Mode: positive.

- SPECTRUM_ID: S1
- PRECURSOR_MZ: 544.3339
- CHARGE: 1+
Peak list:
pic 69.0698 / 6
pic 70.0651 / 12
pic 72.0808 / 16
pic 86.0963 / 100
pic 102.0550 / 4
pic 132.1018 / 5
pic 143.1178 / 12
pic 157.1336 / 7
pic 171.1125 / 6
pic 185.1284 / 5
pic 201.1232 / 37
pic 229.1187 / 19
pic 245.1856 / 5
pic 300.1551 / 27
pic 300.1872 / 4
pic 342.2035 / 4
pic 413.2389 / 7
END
Tentative composition C25H46N5O8+. Confidence 0.69. Observed at 277 s.
Assigned peaks: 69.0698 C5H9+ | 70.0651 C4H8N+ | 72.0808 C4H10N+ | 86.0963 C5H12N+ | 102.0550 C4H8NO2+ | 132.1018 C6H14NO2+ | 143.1178 C7H15N2O+ | 157.1336 C8H17N2O+ | 171.1125 C8H15N2O2+ | 185.1284 C9H17N2O2+ | 201.1232 C9H17N2O3+ | 229.1187 C10H17N2O4+ | 245.1856 C12H25N2O3+ | 300.1551 C13H22N3O5+ | 300.1872 C9H26N5O6+ | 413.2389 C19H33N4O6+ loss of C6H13NO2

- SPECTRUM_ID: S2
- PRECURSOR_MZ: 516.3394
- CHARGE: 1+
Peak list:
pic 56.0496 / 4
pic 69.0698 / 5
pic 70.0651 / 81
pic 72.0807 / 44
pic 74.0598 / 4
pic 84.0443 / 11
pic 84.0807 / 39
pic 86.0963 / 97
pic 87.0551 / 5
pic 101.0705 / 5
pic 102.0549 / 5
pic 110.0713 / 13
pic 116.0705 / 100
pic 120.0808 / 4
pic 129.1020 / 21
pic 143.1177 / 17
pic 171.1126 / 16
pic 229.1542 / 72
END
Tentative composition C24H46N5O7+. The call may need more than this one scan. Confidence 0.52. Observed at 194 s.
Assigned peaks: 56.0496 C3H6N+ | 69.0698 C5H9+ | 70.0651 C4H8N+ | 72.0807 C4H10N+ | 74.0598 C3H8NO+ | 84.0443 C4H6NO+ | 84.0807 C5H10N+ | 86.0963 C5H12N+ | 87.0551 C3H7N2O+ | 101.0705 C4H9N2O+ | 102.0549 C4H8NO2+ | 110.0713 C5H8N3+ | 116.0705 C5H10NO2+ | 120.0808 C8H10N+ | 129.1020 C6H13N2O+ | 143.1177 C7H15N2O+ | 171.1126 C8H15N2O2+ | 229.1542 C11H21N2O3+

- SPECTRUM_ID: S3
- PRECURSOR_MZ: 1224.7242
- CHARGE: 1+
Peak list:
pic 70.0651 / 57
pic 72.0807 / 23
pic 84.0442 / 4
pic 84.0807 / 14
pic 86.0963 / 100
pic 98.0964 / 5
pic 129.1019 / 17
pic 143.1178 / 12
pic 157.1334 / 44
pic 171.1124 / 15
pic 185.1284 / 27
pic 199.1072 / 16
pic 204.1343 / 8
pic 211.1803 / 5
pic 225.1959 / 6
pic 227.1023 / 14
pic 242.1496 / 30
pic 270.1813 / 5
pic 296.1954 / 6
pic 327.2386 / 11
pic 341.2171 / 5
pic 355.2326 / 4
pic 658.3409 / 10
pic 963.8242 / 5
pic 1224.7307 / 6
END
Fragments with one fitting formula: 171.1124 C8H15N2O2+, 157.1334 C8H17N2O+, 143.1178 C7H15N2O+, 129.1019 C6H13N2O+, 86.0963 C5H12N+, 84.0807 C5H10N+, 72.0807 C4H10N+, 70.0651 C4H8N+. No formula scored well. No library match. Observed at 274 s.

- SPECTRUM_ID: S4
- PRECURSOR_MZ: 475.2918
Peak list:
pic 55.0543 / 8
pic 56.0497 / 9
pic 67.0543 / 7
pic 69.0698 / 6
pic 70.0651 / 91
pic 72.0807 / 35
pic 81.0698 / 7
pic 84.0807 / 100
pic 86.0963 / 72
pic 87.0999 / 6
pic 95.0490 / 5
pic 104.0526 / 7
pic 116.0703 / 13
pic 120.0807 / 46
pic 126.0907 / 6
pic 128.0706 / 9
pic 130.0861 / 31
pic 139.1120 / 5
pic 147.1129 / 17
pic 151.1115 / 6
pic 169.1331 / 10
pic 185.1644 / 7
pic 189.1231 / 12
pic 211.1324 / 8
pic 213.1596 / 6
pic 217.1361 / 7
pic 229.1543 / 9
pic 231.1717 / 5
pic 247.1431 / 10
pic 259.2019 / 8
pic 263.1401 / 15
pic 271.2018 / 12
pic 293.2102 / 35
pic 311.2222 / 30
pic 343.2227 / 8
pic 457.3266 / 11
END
C25H39N4O5+; most likely C25H38N4O5 as [M+H]+. No structure assigned. Likely class: Polypeptides. A better scan would help confirm this. Confidence 0.90. Observed at 273 s.
Structure candidates for C25H38N4O5 [M+H]+, most likely first: CCC(C)C(NC(=O)C1CCCN1C(=O)C(N)Cc1ccccc1)C(=O)NC(C(=O)O)C(C)C 0.06 | CC(C)CC(NC(=O)C1CCCN1C(=O)C(N)Cc1ccccc1)C(=O)NC(C(=O)O)C(C)C (in silico) 0.06 | something else 0.88
Assigned peaks: 55.0543 C4H7+ | 56.0497 C3H6N+ | 67.0543 C5H7+ | 69.0698 C5H9+ | 70.0651 C4H8N+ | 72.0807 C4H10N+ | 81.0698 C6H9+ | 84.0807 C5H10N+ | 86.0963 C5H12N+ | 95.0490 C6H7O+ | 116.0703 C5H10NO2+ | 120.0807 C8H10N+ | 126.0907 C7H12NO+ | 128.0706 C6H10NO2+ | 130.0861 C6H12NO2+ | 139.1120 C9H15O+ | 147.1129 C6H15N2O2+ | 151.1115 C10H15O+ | 169.1331 C9H17N2O+ | 185.1644 C10H21N2O+ | 189.1231 C8H17N2O3+ | 211.1324 C12H19O3+ | 213.1596 C11H21N2O2+ | 229.1543 C11H21N2O3+ | 247.1431 C14H19N2O2+ | 259.2019 C13H27N2O3+ | 271.2018 C14H27N2O3+ | 293.2102 C18H29O3+ loss of C7H10N4O2 | 343.2227 C17H31N2O5+ loss of C8H8N2

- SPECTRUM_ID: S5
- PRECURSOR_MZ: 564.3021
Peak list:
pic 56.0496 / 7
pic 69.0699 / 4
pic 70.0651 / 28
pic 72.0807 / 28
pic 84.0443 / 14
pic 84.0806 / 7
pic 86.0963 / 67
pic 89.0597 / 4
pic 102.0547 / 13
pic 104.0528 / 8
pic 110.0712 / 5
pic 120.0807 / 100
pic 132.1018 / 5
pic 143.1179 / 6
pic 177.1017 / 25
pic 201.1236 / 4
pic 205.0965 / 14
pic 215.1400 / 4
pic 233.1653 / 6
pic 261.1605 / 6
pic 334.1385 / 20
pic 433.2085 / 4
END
Tentative composition C27H42N5O8+. The call may need more than this one scan. Confidence 0.68. Observed at 266 s.
Assigned peaks: 56.0496 C3H6N+ | 69.0699 C5H9+ | 70.0651 C4H8N+ | 72.0807 C4H10N+ | 84.0443 C4H6NO+ | 84.0806 C5H10N+ | 86.0963 C5H12N+ | 102.0547 C4H8NO2+ | 110.0712 C5H8N3+ | 120.0807 C8H10N+ | 132.1018 C6H14NO2+ | 143.1179 C7H15N2O+ | 177.1017 C10H13N2O+ | 201.1236 C9H17N2O3+ | 205.0965 C11H13N2O2+ | 233.1653 C14H21N2O+ | 261.1605 C15H21N2O2+ | 334.1385 C16H20N3O5+ | 433.2085 C21H29N4O6+ loss of C6H13NO2

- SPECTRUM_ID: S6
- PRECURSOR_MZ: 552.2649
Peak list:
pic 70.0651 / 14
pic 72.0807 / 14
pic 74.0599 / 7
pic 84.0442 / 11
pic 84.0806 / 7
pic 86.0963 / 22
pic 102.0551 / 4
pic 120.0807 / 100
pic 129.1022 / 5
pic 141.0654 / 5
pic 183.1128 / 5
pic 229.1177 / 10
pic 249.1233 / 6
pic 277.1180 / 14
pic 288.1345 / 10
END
Fragments with one fitting formula: 141.0654 C6H9N2O2+, 129.1022 C6H13N2O+, 120.0807 C8H10N+, 86.0963 C5H12N+, 84.0806 C5H10N+, 84.0442 C4H6NO+, 74.0599 C3H8NO+, 72.0807 C4H10N+, 70.0651 C4H8N+. No formula scored well. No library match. Observed at 242 s.

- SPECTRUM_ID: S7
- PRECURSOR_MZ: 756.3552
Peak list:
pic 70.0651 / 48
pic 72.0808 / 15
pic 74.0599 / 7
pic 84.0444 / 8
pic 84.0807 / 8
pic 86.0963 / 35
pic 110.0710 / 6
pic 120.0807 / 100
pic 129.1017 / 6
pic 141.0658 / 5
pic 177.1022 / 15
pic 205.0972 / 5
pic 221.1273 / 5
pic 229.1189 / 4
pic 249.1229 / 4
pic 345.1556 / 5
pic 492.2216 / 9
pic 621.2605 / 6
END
Fragments with one fitting formula: 120.0807 C8H10N+, 110.0710 C5H8N3+, 86.0963 C5H12N+, 84.0807 C5H10N+, 84.0444 C4H6NO+, 74.0599 C3H8NO+, 72.0808 C4H10N+, 70.0651 C4H8N+. Ranked ion formulas (unconfirmed): C35H54N3O15+, score 0.08. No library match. Observed at 271 s.

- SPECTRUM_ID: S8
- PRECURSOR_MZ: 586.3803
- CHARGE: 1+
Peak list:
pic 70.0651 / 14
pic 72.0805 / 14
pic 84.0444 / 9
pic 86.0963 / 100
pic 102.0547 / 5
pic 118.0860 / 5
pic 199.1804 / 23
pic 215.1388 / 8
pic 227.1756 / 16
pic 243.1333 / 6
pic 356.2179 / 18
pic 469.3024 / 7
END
C28H52N5O8+; most likely C28H51N5O8 as [M+H]+. No structure assigned. Confidence 0.87. Observed at 280 s.
Assigned peaks: 70.0651 C4H8N+ | 72.0805 C4H10N+ | 84.0444 C4H6NO+ | 86.0963 C5H12N+ | 102.0547 C4H8NO2+ | 118.0860 C5H12NO2+ | 199.1804 C11H23N2O+ | 215.1388 C10H19N2O3+ | 227.1756 C12H23N2O2+ | 243.1333 C11H19N2O4+ | 356.2179 C17H30N3O5+ | 469.3024 C23H41N4O6+ loss of C5H11NO2

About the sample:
Organism or sample type: Mus musculus
MS platform: Q Exactive
Preparation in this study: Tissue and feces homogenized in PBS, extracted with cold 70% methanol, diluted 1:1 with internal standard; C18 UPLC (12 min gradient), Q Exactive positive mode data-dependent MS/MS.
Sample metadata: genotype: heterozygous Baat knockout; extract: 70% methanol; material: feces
Study: BAAT knockout mouse metabolome
Keywords: Mouse, bile acid, BAAT
